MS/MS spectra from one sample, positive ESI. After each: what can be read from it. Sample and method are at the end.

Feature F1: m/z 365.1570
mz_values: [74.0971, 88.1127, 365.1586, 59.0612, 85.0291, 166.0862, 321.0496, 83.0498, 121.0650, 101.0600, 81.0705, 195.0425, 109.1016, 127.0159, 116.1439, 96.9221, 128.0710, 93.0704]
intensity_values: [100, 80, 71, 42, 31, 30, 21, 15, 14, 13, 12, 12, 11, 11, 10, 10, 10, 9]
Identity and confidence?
Ranked ion formulas (unconfirmed): C15H21N6O5+ (score 0.09, explains 87%). Small ions: 116.1439 C7H18N+, 109.1016 C8H13+, 93.0704 C7H9+, 88.1127 C5H14N+, 85.0291 C4H5O2+, 81.0705 C6H9+, 74.0971 C4H12N+, 59.0612 C2H7N2+. RT = 45 s

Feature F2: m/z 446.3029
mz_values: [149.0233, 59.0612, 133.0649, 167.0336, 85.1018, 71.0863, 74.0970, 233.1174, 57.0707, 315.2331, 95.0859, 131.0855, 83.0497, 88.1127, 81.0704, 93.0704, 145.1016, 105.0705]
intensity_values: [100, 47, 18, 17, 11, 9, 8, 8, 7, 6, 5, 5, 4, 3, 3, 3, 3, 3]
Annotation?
Small ions: 95.0859 C7H11+, 85.1018 C6H13+, 74.0970 C4H12N+, 71.0863 C5H11+, 59.0612 C2H7N2+, 57.0707 C4H9+. RT = 78 s

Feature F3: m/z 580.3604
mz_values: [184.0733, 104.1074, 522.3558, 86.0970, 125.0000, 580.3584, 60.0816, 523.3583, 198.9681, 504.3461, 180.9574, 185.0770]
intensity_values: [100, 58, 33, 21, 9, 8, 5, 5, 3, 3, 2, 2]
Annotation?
Ion C28H55NO9P+, likely [M+H]+ of C28H54NO9P; structure open. Likely class: Glycerophospholipids. This scan alone may not settle the call. RT = 92 s.
Peak assignments: 60.0816 = C3H10N+; 86.0970 = C5H12N+; 104.1074 = C5H14NO+; 125.0000 = C2H6O4P+; 522.3558 = C26H53NO7P+; 580.3584 = precursor

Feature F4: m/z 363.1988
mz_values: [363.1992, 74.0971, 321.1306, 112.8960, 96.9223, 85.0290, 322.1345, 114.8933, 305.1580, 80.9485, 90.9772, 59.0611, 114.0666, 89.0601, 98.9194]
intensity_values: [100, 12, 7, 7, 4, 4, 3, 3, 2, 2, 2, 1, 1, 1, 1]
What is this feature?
Small ions: 85.0290 C4H5O2+, 74.0971 C4H12N+, 59.0611 C2H7N2+. RT = 41 s

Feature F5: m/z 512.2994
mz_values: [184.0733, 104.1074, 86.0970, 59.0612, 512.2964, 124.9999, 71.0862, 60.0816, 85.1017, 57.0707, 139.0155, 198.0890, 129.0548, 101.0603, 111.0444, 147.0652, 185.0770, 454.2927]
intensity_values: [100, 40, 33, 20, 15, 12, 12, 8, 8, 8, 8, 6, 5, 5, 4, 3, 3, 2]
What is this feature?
Tentatively the lipid PC 15:0;O (C23H46NO9P, [M+H]+). RT = 75 s.
Peak assignments: 57.0707 = C4H9+; 60.0816 = C3H10N+; 71.0862 = C5H11+; 85.1017 = C6H13+; 86.0970 = C5H12N+; 101.0603 = C5H9O2+; 104.1074 = C5H14NO+; 111.0444 = C6H7O2+; 124.9999 = C2H6O4P+; 129.0548 = C6H9O3+; 139.0155 = C3H8O4P+; 198.0890 = C6H17NO4P+; 512.2964 = precursor

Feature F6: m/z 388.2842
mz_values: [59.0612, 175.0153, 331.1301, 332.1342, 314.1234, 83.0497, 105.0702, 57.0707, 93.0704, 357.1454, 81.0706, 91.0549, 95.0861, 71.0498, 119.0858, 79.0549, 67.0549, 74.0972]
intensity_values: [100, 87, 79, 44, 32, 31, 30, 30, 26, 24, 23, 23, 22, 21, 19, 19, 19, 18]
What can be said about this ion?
Ion formula probably C24H38NO3+. The call may need more than this one scan. RT = 63 s.
Peak assignments: 57.0707 = C4H9+; 67.0549 = C5H7+; 71.0498 = C4H7O+; 74.0972 = C4H12N+; 79.0549 = C6H7+; 81.0706 = C6H9+; 83.0497 = C5H7O+; 91.0549 = C7H7+; 93.0704 = C7H9+; 95.0861 = C7H11+; 105.0702 = C8H9+; 119.0858 = C9H11+

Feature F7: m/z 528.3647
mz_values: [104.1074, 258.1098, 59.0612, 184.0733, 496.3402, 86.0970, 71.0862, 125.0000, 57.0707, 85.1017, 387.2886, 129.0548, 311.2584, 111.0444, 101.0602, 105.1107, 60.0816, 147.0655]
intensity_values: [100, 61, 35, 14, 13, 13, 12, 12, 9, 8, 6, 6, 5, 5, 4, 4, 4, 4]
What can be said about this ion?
Neutral losses: CH4O to 496.3402. Small ions: 104.1074 C5H14NO+, 86.0970 C5H12N+, 85.1017 C6H13+, 71.0862 C5H11+, 59.0612 C2H7N2+, 57.0707 C4H9+. RT = 75 s

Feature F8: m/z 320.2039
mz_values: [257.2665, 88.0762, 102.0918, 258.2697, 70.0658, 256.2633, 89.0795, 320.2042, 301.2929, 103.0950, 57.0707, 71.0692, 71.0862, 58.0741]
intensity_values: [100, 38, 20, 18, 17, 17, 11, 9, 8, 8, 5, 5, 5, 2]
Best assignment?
Small ions: 88.0762 C4H10NO+, 70.0658 C4H8N+, 57.0707 C4H9+. RT = 52 s

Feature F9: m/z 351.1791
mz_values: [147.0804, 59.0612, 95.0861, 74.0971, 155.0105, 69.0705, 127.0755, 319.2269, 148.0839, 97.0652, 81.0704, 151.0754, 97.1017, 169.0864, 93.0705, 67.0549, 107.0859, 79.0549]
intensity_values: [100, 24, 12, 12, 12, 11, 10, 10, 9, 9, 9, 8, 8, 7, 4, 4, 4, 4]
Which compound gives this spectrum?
Ion formula probably C17H28NaO6+. The call may need more than this one scan. RT = 92 s.
Peak assignments: 67.0549 = C5H7+; 69.0705 = C5H9+; 81.0704 = C6H9+; 93.0705 = C7H9+; 95.0861 = C7H11+; 97.0652 = C6H9O+; 97.1017 = C7H13+; 127.0755 = C7H11O2+; 147.0804 = C10H11O+; 151.0754 = C9H11O2+; 169.0864 = C9H13O3+

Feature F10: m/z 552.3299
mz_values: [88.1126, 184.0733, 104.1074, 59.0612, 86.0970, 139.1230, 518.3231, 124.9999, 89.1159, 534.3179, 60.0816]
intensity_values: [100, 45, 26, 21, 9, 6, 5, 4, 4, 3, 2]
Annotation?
Tentatively the lipid LPC 18:2;O2 (C26H50NO9P, [M+H]+). This scan alone may not settle the call. RT = 51 s.
Peak assignments: 86.0970 = C5H12N+; 88.1126 = C5H14N+; 104.1074 = C5H14NO+; 124.9999 = C2H6O4P+

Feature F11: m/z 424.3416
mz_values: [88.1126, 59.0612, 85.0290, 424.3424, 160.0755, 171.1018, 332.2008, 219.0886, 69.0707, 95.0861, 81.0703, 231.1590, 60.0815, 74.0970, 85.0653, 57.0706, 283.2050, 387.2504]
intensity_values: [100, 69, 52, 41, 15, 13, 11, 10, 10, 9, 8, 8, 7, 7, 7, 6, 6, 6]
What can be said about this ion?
The ion is C25H46NO4+. Likely class: Fatty Acyls. This scan alone may not settle the call. RT = 83 s.
Peak assignments: 57.0706 = C4H9+; 60.0815 = C3H10N+; 69.0707 = C5H9+; 74.0970 = C4H12N+; 81.0703 = C6H9+; 85.0290 = C4H5O2+; 85.0653 = C5H9O+; 88.1126 = C5H14N+; 95.0861 = C7H11+; 160.0755 = C10H10NO+; 171.1018 = C9H15O3+; 231.1590 = C12H23O4+; 424.3424 = precursor

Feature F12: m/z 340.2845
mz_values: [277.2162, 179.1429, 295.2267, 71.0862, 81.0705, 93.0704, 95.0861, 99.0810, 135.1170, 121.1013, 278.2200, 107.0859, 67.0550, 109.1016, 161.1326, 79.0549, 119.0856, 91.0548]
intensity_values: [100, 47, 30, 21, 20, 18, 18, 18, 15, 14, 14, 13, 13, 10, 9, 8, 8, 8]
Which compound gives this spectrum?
Ion C20H38NO3+, likely [M+NH4]+ of C20H34O3; structure open. RT = 70 s.
Peak assignments: 67.0550 = C5H7+; 71.0862 = C5H11+; 79.0549 = C6H7+; 81.0705 = C6H9+; 91.0548 = C7H7+; 93.0704 = C7H9+; 95.0861 = C7H11+; 99.0810 = C6H11O+; 107.0859 = C8H11+; 109.1016 = C8H13+; 119.0856 = C9H11+; 121.1013 = C9H13+; 135.1170 = C10H15+; 161.1326 = C12H17+; 179.1429 = C12H19O+; 277.2162 = C18H29O2+; 295.2267 = C18H31O3+
Structure candidates for C20H34O3 [M+NH4]+, most likely first: ethyl 9-(5-pentylfuran-2-yl)nonanoate, CCCCCc1ccc(CCCCCCCCC(=O)OCC)o1, p=30%; 11-(5-pentylfuran-2-yl)undecanoic acid, CCCCCc1ccc(CCCCCCCCCCC(=O)O)o1, p=4%; not listed, p=66%

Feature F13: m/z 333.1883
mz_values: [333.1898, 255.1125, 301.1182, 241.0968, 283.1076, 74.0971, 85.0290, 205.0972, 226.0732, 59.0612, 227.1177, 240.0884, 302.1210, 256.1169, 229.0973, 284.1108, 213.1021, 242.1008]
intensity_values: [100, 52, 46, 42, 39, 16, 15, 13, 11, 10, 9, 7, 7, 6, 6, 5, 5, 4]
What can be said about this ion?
Small ions: 85.0290 C4H5O2+, 74.0971 C4H12N+, 59.0612 C2H7N2+. RT = 45 s

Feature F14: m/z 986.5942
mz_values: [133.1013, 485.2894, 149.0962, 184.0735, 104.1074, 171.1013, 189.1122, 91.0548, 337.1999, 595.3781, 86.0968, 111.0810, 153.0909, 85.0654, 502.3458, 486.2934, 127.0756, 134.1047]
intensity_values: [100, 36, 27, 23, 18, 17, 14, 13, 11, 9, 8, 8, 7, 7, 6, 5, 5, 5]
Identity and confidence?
Likely CCCc1ccc(C2OC(C(O)CO)C3OC(c4ccc(CCC)cc4)OC(CCC)C3O2)cc1 (C29H40O6, [2M+NH4]+). Another ion of the same compound would help confirm this. RT = 92 s.
Peak assignments: 85.0654 = C5H9O+; 86.0968 = C5H12N+; 91.0548 = C7H7+ benzyl/tropylium; 104.1074 = C5H14NO+; 111.0810 = C7H11O+; 127.0756 = C7H11O2+; 133.1013 = C10H13+; 149.0962 = C10H13O+; 153.0909 = C9H13O2+; 171.1013 = C9H15O3+; 189.1122 = C9H17O4+; 337.1999 = C19H29O5+; 485.2894 = C29H41O6+; 595.3781 = C40H51O4+

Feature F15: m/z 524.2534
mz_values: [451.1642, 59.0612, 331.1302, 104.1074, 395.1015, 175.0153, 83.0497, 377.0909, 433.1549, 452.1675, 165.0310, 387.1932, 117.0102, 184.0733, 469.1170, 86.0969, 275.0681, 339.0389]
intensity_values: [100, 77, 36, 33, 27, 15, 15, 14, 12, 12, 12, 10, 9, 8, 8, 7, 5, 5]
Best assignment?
Small ions: 104.1074 C5H14NO+, 86.0969 C5H12N+, 59.0612 C2H7N2+. RT = 62 s

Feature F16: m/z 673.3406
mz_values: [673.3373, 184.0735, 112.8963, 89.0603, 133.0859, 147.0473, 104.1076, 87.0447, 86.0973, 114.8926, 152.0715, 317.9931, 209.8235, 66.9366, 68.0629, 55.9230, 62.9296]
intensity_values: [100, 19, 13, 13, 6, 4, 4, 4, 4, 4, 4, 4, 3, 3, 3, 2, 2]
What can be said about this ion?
Small ions: 152.0715 C8H10NO2+, 104.1076 C5H14NO+, 89.0603 C4H9O2+, 87.0447 C4H7O2+, 86.0973 C5H12N+. RT = 44 s

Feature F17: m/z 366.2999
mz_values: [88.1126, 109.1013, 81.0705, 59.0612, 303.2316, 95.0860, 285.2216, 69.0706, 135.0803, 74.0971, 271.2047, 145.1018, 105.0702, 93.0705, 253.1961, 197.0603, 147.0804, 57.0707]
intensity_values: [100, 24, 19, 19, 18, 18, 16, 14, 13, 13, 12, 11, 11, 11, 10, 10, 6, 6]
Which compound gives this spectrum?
Ion formula probably C22H40NO3+. RT = 79 s.
Peak assignments: 57.0707 = C4H9+; 69.0706 = C5H9+; 74.0971 = C4H12N+; 81.0705 = C6H9+; 88.1126 = C5H14N+; 93.0705 = C7H9+; 95.0860 = C7H11+; 105.0702 = C8H9+; 109.1013 = C8H13+; 135.0803 = C9H11O+; 145.1018 = C11H13+; 147.0804 = C10H11O+; 253.1961 = C19H25+; 271.2047 = C19H27O+; 285.2216 = C20H29O+; 303.2316 = C20H31O2+

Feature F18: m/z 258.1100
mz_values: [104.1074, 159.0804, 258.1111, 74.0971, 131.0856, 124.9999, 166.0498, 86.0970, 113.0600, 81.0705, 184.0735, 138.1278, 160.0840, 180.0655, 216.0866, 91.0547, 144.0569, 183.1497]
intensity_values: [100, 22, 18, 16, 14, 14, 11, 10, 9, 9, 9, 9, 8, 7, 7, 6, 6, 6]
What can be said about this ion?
Ion formula probably C8H21NO6P+. Likely class: Glycerophospholipids. RT = 46 s.
Peak assignments: 74.0971 = C4H12N+; 81.0705 = C6H9+; 86.0970 = C5H12N+; 91.0547 = C7H7+; 104.1074 = C5H14NO+; 113.0600 = C6H9O2+; 124.9999 = C2H6O4P+; 258.1111 = precursor

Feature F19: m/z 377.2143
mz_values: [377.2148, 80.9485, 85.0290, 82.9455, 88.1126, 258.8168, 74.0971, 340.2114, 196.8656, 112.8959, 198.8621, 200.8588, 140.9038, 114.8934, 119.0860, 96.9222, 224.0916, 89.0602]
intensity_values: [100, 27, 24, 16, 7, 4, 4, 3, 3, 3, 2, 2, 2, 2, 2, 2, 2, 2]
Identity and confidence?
Small ions: 119.0860 C9H11+, 89.0602 C4H9O2+, 88.1126 C5H14N+, 85.0290 C4H5O2+, 74.0971 C4H12N+. RT = 43 s

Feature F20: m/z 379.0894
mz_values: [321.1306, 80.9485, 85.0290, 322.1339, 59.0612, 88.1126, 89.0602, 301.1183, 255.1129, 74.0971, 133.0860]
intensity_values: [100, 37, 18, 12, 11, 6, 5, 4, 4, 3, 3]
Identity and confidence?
Reads as metal adduct ion. RT = 45 s

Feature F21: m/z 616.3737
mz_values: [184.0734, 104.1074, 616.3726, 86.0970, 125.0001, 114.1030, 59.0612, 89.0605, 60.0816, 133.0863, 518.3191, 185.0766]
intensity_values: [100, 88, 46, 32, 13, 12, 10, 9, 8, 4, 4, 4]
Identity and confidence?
Small ions: 104.1074 C5H14NO+, 89.0605 C4H9O2+, 86.0970 C5H12N+, 60.0816 C3H10N+, 59.0612 C2H7N2+. RT = 95 s

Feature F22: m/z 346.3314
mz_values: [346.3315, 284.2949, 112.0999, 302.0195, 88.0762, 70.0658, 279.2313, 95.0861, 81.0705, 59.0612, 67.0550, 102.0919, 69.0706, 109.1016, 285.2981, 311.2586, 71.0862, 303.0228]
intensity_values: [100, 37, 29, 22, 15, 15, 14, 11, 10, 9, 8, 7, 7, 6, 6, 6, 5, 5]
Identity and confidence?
Ion formula probably C20H44NO3+. RT = 68 s.
Peak assignments: 67.0550 = C5H7+; 69.0706 = C5H9+; 71.0862 = C5H11+; 81.0705 = C6H9+; 95.0861 = C7H11+; 109.1016 = C8H13+; 284.2949 = C18H38NO+; 346.3315 = precursor

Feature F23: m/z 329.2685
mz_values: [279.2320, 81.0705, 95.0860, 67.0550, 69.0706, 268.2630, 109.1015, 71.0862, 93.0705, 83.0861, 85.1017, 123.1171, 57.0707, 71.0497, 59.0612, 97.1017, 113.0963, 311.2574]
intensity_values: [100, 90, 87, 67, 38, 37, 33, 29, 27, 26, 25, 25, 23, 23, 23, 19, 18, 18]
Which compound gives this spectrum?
Ion C19H37O4+, likely [M+H]+ of C19H36O4; structure open. RT = 72 s.
Peak assignments: 57.0707 = C4H9+; 67.0550 = C5H7+; 69.0706 = C5H9+; 71.0497 = C4H7O+; 71.0862 = C5H11+; 81.0705 = C6H9+; 83.0861 = C6H11+; 85.1017 = C6H13+; 93.0705 = C7H9+; 95.0860 = C7H11+; 97.1017 = C7H13+; 109.1015 = C8H13+; 113.0963 = C7H13O+; 123.1171 = C9H15+; 279.2320 = C18H31O2+; 311.2574 = C19H35O3+

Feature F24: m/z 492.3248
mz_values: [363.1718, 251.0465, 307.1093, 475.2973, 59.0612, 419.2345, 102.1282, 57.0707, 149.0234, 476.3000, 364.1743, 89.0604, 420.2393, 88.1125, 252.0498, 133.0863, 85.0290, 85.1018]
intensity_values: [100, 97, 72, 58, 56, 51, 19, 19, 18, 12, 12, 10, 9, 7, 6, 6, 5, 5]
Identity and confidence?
[M+NH4]+ of C28H43O4P; best candidate, uncertain: bis(2,4-ditert-butylphenyl) hydrogen phosphate, CC(C)(C)c1ccc(OP(=O)(O)Oc2ccc(C(C)(C)C)cc2C(C)(C)C)c(C(C)(C)C)c1. Likely class: Organic phosphoric acids and derivatives. RT = 84 s.
Peak assignments: 57.0707 = C4H9+; 85.1018 = C6H13+; 251.0465 = C12H12O4P+; 307.1093 = C16H20O4P+; 363.1718 = C20H28O4P+; 419.2345 = C24H36O4P+; 475.2973 = C28H44O4P+
Structure candidates for C28H43O4P [M+NH4]+, most likely first: bis(2,4-ditert-butylphenyl) hydrogen phosphate, CC(C)(C)c1ccc(OP(=O)(O)Oc2ccc(C(C)(C)C)cc2C(C)(C)C)c(C(C)(C)C)c1, p=61%; bis(2,6-ditert-butylphenyl) hydrogen phosphate, CC(C)(C)c1cccc(C(C)(C)C)c1OP(=O)(O)Oc1c(C(C)(C)C)cccc1C(C)(C)C, p=4%; bis(3,5-ditert-butylphenyl) hydrogen phosphate, CC(C)(C)c1cc(OP(=O)(O)Oc2cc(C(C)(C)C)cc(C(C)(C)C)c2)cc(C(C)(C)C)c1, p=3%; not listed, p=32%

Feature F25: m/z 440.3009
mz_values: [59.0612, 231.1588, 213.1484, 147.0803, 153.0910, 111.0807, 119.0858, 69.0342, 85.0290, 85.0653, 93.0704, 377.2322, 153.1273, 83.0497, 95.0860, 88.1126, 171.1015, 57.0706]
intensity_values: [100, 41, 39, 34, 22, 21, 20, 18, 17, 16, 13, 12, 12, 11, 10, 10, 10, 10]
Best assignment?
Small ions: 119.0858 C9H11+, 95.0860 C7H11+, 93.0704 C7H9+, 88.1126 C5H14N+, 85.0290 C4H5O2+, 69.0342 C4H5O+, 59.0612 C2H7N2+, 57.0706 C4H9+. RT = 68 s

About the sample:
Sample origin: Homo sapiens
Sample metadata: material: plasma; extract: chloroform/methanol (2:1)
Data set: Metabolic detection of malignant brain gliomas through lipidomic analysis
Tags: Malignant brain gliomas, Lipidomics
